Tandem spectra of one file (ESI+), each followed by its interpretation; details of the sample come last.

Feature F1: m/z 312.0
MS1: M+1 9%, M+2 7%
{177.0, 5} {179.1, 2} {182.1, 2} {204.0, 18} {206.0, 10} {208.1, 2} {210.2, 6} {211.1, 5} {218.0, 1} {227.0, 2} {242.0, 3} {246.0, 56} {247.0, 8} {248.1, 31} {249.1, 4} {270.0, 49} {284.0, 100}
Likely inorganic or metal-containing ion. A better scan would help confirm this. (p = 0.78). Retention 1.6 min. Collision energy 35.

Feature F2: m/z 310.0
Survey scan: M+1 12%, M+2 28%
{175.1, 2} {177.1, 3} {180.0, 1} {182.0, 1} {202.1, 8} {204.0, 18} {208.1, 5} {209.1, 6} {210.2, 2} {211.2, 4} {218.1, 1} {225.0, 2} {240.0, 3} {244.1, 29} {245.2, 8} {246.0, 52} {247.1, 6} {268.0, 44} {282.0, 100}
Likely inorganic or metal-containing ion. A better scan would help confirm this. (p = 0.78). Retention 1.6 min. Collision energy 35.

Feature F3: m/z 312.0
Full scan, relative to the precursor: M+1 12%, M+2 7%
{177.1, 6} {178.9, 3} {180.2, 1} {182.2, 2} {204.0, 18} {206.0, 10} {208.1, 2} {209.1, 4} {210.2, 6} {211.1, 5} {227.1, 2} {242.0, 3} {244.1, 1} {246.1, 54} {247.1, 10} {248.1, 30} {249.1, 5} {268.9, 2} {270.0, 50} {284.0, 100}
Likely inorganic or metal-containing ion. A better scan would help confirm this. (p = 0.78). Retention 1.6 min. Collision energy 35.

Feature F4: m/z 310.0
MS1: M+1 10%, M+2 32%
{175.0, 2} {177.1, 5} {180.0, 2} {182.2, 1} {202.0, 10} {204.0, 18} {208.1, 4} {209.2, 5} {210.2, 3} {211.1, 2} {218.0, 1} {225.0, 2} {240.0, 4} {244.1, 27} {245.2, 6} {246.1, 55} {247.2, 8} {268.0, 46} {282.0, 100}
Likely inorganic or metal-containing ion. A better scan would help confirm this. (p = 0.78). Retention 1.6 min. Collision energy 35.

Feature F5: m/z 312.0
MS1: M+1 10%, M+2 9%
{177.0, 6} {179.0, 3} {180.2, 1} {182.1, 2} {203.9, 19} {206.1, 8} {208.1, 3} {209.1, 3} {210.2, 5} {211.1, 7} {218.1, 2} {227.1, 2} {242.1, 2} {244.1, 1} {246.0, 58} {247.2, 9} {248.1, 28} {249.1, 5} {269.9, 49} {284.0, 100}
Likely inorganic or metal-containing ion. A better scan would help confirm this. (p = 0.78). Retention 1.7 min. Collision energy 35.

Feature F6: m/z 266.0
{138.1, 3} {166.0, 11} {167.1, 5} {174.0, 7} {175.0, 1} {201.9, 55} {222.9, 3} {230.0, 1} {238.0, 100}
Likely inorganic or metal-containing ion. A better scan would help confirm this. (p = 0.78). Retention 1.7 min. Collision energy 35.

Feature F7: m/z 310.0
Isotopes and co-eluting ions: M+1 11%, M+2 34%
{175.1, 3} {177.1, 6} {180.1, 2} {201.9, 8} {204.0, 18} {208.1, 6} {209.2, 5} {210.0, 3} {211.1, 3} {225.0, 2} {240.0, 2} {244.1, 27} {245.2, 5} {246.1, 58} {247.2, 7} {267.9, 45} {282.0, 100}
Likely inorganic or metal-containing ion. A better scan would help confirm this. (p = 0.78). Retention 1.7 min. Collision energy 35.

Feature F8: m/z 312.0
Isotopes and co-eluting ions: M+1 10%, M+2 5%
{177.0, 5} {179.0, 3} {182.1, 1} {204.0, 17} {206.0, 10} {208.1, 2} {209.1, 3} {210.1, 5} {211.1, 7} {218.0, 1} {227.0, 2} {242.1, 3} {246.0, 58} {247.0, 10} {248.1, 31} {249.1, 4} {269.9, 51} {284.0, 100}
Likely inorganic or metal-containing ion. A better scan would help confirm this. (p = 0.78). Retention 1.7 min. Collision energy 35.

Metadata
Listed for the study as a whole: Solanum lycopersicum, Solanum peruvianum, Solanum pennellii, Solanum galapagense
Instrument: LTQ-FT (Thermo Fisher Scientific)
Run details: organism: Solanum pennellii; cultivar: LA0716; tissue: fruit
Dataset: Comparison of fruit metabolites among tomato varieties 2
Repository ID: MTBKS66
